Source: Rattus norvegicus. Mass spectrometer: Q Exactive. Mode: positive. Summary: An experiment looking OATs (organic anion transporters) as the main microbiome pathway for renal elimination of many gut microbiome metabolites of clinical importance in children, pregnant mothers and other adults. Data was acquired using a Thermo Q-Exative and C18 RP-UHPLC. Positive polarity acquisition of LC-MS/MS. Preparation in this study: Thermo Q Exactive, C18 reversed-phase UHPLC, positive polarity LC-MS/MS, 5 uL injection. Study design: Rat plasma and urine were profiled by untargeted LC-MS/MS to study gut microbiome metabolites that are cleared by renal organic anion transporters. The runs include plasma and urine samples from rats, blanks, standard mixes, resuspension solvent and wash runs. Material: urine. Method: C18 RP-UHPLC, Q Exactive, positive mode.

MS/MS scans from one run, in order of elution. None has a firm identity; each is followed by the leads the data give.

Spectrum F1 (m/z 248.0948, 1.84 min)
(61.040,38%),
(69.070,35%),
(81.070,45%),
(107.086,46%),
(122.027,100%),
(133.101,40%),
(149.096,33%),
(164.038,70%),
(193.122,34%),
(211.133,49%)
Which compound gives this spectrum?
Ion C10H18NO4S+, likely [M+H]+ of C10H17NO4S; structure open. Likely class: Carboxylic acids and derivatives.
Peak assignments: 69.070: C5H9+; 81.070: C6H9+; 107.086: C8H11+; 122.027: C3H8NO2S+; 133.101: C10H13+; 149.096: C10H13O+ (H5NO3S lost); 164.038: C5H10NO3S+ (C5H8O lost)

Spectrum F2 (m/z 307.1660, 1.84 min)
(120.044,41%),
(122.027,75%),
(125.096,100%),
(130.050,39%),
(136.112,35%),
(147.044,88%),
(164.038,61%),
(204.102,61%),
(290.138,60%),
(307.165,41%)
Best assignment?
Ion formula probably C16H23N2O4+.
Peak assignments: 120.044: C7H6NO+; 125.096: C8H13O+; 130.050: C5H8NO3+; 136.112: C9H14N+; 147.044: C9H7O2+; 204.102: C12H14NO2+; 290.138: C16H20NO4+ (NH3 lost); 307.165: precursor

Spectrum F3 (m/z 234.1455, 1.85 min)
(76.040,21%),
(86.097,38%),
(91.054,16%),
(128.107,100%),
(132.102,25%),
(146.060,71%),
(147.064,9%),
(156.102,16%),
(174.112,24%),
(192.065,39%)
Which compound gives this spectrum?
By mass alone: 174.112 C8H16NO3+, 156.102 C8H14NO2+, 132.102 C6H14NO2+, 128.107 C7H14NO+, 86.097 C5H12N+, 76.040 C2H6NO2+. Possible markers: 86.097 (leucine or isoleucine immonium). No formula scored well. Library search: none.

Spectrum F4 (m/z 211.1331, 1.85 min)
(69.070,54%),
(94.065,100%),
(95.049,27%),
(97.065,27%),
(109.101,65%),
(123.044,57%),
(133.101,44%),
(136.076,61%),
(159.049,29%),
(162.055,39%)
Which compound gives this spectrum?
Composition C12H19O3+; not identified further.
Chance of each structure for C12H18O3 [M+H]+: Jasmonic acid, CCC=CCC1C(=O)CCC1CC(=O)O, p=0.20; not listed, p=0.80
Peak assignments: 69.070: C5H9+; 95.049: C6H7O+; 97.065: C6H9O+; 109.101: C8H13+; 123.044: C7H7O2+ (C5H12O lost); 133.101: C10H13+ (C2H6O3 lost)

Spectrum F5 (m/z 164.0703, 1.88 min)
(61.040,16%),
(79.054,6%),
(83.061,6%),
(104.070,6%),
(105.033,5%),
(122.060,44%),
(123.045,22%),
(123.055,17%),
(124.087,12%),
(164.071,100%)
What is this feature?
Composition C9H10NO2+; not identified further. A better scan would help confirm this.
Peak assignments: 79.054: C6H7+ (C3H3NO2 lost); 105.033: C7H5O+ (C2H5NO lost); 122.060: C7H8NO+ (C2H2O lost); 123.045: C7H7O2+ (C2H3N lost); 164.071: precursor

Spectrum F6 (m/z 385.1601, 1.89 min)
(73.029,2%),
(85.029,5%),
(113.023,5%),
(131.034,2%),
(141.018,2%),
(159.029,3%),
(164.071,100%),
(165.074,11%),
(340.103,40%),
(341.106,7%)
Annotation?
Ion formula probably C17H25N2O8+.
Peak assignments: 85.029: C4H5O2+; 113.023: C5H5O3+; 164.071: C9H10NO2+; 340.103: C15H18NO8+ (C2H7N lost)

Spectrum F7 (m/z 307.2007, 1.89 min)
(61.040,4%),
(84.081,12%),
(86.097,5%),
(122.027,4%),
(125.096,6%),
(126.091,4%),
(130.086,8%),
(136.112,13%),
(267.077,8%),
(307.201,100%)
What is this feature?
By mass alone: 136.112 C9H14N+, 130.086 C6H12NO2+, 126.091 C7H12NO+, 125.096 C8H13O+, 86.097 C5H12N+, 84.081 C5H10N+. Possible markers: 86.097 (leucine or isoleucine immonium), 84.081 (lysine or pipecolate immonium). No formula scored well. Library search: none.

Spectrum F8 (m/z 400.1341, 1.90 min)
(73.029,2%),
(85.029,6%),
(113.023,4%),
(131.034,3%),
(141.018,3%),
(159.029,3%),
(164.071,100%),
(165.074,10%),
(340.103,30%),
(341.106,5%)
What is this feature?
By mass alone: 85.029 C4H5O2+. Formula candidates: C16H22N3O9+ (score 0.34, explains 93%). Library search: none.

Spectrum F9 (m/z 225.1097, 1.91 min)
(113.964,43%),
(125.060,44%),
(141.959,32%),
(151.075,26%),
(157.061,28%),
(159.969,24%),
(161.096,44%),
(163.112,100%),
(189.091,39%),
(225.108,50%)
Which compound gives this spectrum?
By mass alone: 157.061 C6H9N2O3+. No formula scored well. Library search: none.

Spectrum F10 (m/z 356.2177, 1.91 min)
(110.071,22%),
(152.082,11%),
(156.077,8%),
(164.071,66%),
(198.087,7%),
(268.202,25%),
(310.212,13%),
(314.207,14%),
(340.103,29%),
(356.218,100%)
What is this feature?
Ion C17H30N3O5+, likely [M+H]+ of C17H29N3O5; structure open. Likely class: Carboxylic acids and derivatives.
Chance of each structure for C17H29N3O5 [M+H]+: N(alpha)-acetyl-N(tele)-(1,4-dihydroxynonan-3-yl)-histidine, CCCCCC(O)C(CCO)n1cnc(CC(NC(C)=O)C(=O)O)c1, p=0.36; not listed, p=0.64
Peak assignments: 110.071: C5H8N3+; 152.082: C7H10N3O+; 156.077: C6H10N3O2+; 164.071: C9H10NO2+; 198.087: C8H12N3O3+; 268.202: C14H26N3O2+ (C3H4O3 lost); 310.212: C16H28N3O3+ (CH2O2 lost); 314.207: C15H28N3O4+ (C2H2O lost); 356.218: precursor

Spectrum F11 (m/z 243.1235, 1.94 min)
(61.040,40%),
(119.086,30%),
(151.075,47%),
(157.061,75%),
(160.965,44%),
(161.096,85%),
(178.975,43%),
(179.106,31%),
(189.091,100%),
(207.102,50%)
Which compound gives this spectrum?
Ion formula probably C12H19O5+. A better scan would help confirm this.
Peak assignments: 119.086: C9H11+; 151.075: C9H11O2+ (C3H8O3 lost); 161.096: C11H13O+ (CH6O4 lost); 179.106: C11H15O2+ (CH2O2 + H2O lost); 189.091: C12H13O2+ (3 H2O lost); 207.102: C12H15O3+ (2 H2O lost)

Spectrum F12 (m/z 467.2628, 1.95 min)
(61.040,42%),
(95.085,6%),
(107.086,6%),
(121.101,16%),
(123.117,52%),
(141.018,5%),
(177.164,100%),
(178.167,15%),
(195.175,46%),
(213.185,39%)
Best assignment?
By mass alone: 123.117 C9H15+, 121.101 C9H13+, 107.086 C8H11+, 95.085 C7H11+. No formula scored well. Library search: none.

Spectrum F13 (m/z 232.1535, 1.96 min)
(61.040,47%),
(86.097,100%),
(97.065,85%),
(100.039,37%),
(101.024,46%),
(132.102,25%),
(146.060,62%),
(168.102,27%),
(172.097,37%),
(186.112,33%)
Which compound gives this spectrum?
Ion formula probably C11H22NO4+. A better scan would help confirm this.
Peak assignments: 86.097: C5H12N+; 97.065: C6H9O+; 100.039: C4H6NO2+; 101.024: C4H5O3+; 132.102: C6H14NO2+; 168.102: C9H14NO2+ (C2H8O2 lost); 172.097: C8H14NO3+ (C3H8O lost); 186.112: C9H16NO3+ (C2H6O lost)

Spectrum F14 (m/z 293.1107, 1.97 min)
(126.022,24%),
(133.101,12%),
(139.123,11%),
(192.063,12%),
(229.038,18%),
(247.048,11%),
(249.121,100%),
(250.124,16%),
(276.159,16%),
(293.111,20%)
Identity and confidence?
Mass differences fit CO2 to 249.121. By mass alone: 139.123 C8H15N2+. No formula scored well. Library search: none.

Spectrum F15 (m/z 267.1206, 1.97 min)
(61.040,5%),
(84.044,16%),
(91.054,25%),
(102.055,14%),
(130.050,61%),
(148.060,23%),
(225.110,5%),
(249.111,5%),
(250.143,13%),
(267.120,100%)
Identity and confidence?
Ion formula probably C12H20NaO5+. Another ion of the same compound would help confirm this. Much of the strong signal is not assigned to this ion.
